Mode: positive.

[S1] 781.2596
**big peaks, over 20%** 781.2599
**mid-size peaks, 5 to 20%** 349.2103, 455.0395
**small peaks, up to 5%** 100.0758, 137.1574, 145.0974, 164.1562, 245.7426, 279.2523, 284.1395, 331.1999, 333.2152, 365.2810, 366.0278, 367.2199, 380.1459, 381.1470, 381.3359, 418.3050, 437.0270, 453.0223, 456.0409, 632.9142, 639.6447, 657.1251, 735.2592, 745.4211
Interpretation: By mass alone: 145.0974 C6H13N2O2+, 100.0758 C5H10NO+. RT 312 s.

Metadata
Species: Streptomyces sp.
MS platform: Q Exactive
Sample metadata: method: C18 reversed phase, positive mode DDA, Q Exactive; extract: methanol; material: culture extract; medium: ISP-2 agar; time: 14 days
Data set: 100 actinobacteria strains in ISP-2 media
